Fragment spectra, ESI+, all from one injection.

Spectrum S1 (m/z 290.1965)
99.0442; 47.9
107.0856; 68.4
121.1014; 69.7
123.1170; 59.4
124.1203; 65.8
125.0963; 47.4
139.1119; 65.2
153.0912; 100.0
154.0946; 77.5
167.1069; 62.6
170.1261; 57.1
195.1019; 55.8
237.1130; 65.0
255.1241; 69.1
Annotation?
Likely formula C14H24O5 ([M+NH4]+, ion C14H28NO5+). RT = 325 s.
Assigned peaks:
- 99.0442: C5H7O2+
- 107.0856: C8H11+
- 123.1170: C9H15+
- 125.0963: C8H13O+
- 139.1119: C9H15O+
- 153.0912: C9H13O2+
- 195.1019: C11H15O3+ loss of C3H13NO2

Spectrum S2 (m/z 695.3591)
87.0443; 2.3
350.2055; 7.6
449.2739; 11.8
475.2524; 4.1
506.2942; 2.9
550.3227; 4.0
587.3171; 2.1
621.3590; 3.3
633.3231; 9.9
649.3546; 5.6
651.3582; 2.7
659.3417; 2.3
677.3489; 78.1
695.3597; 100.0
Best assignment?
Mass differences fit H2O to 677.3489. RT = 359 s

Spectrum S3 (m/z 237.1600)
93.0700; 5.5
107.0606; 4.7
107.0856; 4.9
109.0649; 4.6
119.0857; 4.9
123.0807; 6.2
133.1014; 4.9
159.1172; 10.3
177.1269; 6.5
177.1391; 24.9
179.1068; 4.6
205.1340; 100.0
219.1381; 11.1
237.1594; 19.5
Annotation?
Likely formula C13H20N2O2 ([M+H]+, ion C13H21N2O2+). RT = 403 s.
Assigned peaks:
- 93.0700: C7H9+
- 107.0606: C6H7N2+
- 107.0856: C8H11+
- 109.0649: C7H9O+
- 119.0857: C9H11+
- 123.0807: C8H11O+
- 133.1014: C10H13+
- 159.1172: C12H15+ loss of CH6N2O2
- 177.1269: C12H17O+ loss of CH4N2O
- 177.1391: C11H17N2+ loss of C2H4O2
- 179.1068: C11H15O2+ loss of C2H6N2
- 205.1340: C12H17N2O+ loss of CH4O
- 237.1594: C13H21N2O2+ (precursor)

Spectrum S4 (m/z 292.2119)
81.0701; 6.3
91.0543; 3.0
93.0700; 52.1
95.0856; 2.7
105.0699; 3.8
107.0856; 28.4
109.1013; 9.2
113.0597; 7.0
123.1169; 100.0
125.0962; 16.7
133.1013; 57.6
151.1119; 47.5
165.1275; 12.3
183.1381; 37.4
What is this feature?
Likely formula C14H26O5 ([M+NH4]+, ion C14H30NO5+). RT = 449 s.
Assigned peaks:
- 81.0701: C6H9+
- 93.0700: C7H9+
- 107.0856: C8H11+
- 109.1013: C8H13+
- 113.0597: C6H9O2+
- 123.1169: C9H15+
- 125.0962: C8H13O+
- 133.1013: C10H13+
- 151.1119: C10H15O+
- 165.1275: C11H17O+
- 183.1381: C11H19O2+

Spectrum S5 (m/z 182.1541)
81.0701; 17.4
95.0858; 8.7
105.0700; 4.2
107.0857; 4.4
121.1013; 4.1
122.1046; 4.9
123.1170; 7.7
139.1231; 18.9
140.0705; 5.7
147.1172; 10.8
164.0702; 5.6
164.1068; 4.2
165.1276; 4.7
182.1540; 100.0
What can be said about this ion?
The ion is C11H20NO+. RT = 467 s.
Assigned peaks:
- 81.0701: C6H9+
- 95.0858: C7H11+ loss of C4H9NO
- 105.0700: C8H9+ loss of C3H11NO
- 107.0857: C8H11+ loss of C3H9NO
- 123.1170: C9H15+ loss of C2H5NO
- 147.1172: C11H15+ loss of H2O + NH3
- 165.1276: C11H17O+ loss of NH3
- 182.1540: C11H20NO+ (precursor)

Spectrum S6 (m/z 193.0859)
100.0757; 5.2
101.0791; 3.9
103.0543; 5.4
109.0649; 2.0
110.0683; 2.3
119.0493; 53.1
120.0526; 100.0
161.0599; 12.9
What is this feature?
The ion is C11H13O3+. RT = 479 s

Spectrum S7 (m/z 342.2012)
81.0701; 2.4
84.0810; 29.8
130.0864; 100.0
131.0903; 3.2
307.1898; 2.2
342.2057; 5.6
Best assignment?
Fragments with one fitting formula: 130.0864 C6H12NO2+, 84.0810 C5H10N+. RT = 525 s

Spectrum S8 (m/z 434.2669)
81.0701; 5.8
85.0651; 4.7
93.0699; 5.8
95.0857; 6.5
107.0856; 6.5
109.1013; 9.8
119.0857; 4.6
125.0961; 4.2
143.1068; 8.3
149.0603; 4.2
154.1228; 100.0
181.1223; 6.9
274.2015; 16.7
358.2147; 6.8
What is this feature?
Ranked ion formulas (unconfirmed): C21H41NO6P+ (100% of fragment height). Top candidate: [M+H]+ of C21H40NO6P. If C21H41NO6P+: assigned ions: 358.2147 C18H33NO4P+, 181.1223 C11H17O2+, 154.1228 C9H16NO+, 149.0603 C9H9O2+, 143.1068 C8H15O2+, 125.0961 C8H13O+, 119.0857 C9H11+, 109.1013 C8H13+, 107.0856 C8H11+, 95.0857 C7H11+, 93.0699 C7H9+, 85.0651 C5H9O+, 81.0701 C6H9+. RT = 605 s

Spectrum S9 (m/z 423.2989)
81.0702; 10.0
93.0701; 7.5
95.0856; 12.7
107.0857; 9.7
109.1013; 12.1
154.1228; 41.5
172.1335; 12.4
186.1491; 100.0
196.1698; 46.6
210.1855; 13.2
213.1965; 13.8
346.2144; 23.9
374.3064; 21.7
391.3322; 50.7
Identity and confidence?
Fragments with one fitting formula: 172.1335 C9H18NO2+, 154.1228 C9H16NO+, 109.1013 C8H13+, 107.0857 C8H11+, 95.0856 C7H11+, 93.0701 C7H9+, 81.0702 C6H9+. RT = 613 s

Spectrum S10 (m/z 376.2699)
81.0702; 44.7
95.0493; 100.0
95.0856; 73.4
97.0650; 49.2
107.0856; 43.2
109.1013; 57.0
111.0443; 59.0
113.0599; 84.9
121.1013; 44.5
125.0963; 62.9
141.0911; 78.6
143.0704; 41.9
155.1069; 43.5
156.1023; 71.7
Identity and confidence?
Ion formula probably C19H38NO6+. RT = 617 s.
Assigned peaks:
- 81.0702: C6H9+
- 95.0493: C6H7O+
- 95.0856: C7H11+
- 97.0650: C6H9O+
- 107.0856: C8H11+
- 109.1013: C8H13+
- 111.0443: C6H7O2+
- 113.0599: C6H9O2+
- 125.0963: C8H13O+
- 141.0911: C8H13O2+
- 143.0704: C7H11O3+
- 155.1069: C9H15O2+
- 156.1023: C8H14NO2+

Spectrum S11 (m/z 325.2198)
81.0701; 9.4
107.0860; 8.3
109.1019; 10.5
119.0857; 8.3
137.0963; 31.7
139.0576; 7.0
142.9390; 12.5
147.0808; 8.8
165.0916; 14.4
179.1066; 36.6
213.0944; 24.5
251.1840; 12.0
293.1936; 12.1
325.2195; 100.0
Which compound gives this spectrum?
Ranked ion formulas (unconfirmed): C19H33O2S+ (66% of fragment height). Top candidate: [M+H]+ of C19H32O2S. If C19H33O2S+: main product ions: 293.1936 C18H29OS+, 251.1840 C16H27S+, 213.0944 C11H17O2S+, 179.1066 C11H15O2+, 165.0916 C10H13O2+, 147.0808 C10H11O+, 139.0576 C8H11S+, 137.0963 C9H13O+, 119.0857 C9H11+, 109.1019 C8H13+, 107.0860 C8H11+, 81.0701 C6H9+. Mass differences fit CH4O to 293.1936. RT = 693 s

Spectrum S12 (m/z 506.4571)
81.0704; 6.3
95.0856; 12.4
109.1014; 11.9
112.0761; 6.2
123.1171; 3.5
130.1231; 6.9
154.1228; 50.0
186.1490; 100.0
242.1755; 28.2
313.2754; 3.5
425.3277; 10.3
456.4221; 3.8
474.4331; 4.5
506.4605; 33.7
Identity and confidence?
Likely formula C32H59NO3 ([M+H]+, ion C32H60NO3+). RT = 707 s.
Candidates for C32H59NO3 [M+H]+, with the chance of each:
- CCCCCCCCC=CCCCCCCCCCCCC(=O)NCC1(CC(=O)OC)CCCCC1 (in silico), p=0.20
- none of these, p=0.80
Assigned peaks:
- 81.0704: C6H9+
- 95.0856: C7H11+
- 109.1014: C8H13+
- 112.0761: C6H10NO+
- 130.1231: C7H16NO+
- 154.1228: C9H16NO+
- 186.1490: C10H20NO2+
- 242.1755: C13H24NO3+
- 506.4605: C32H60NO3+ (precursor)

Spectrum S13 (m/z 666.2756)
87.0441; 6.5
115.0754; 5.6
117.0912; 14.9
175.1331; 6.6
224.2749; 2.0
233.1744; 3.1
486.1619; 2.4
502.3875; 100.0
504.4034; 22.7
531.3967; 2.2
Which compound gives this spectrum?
Fragments with one fitting formula: 117.0912 C6H13O2+, 115.0754 C6H11O2+, 87.0441 C4H7O2+. RT = 725 s

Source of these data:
Source given for the study: environmental samples
MS platform: Q Exactive
Preparation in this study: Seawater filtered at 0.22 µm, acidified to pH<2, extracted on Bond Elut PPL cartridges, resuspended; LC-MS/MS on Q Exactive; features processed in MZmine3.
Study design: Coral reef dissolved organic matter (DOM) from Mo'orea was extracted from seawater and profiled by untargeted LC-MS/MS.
Setting: coral reef, Mo'orea
Material: seawater DOM (PPL extract)
Method: Q Exactive LC-MS/MS, PPL extract
Study: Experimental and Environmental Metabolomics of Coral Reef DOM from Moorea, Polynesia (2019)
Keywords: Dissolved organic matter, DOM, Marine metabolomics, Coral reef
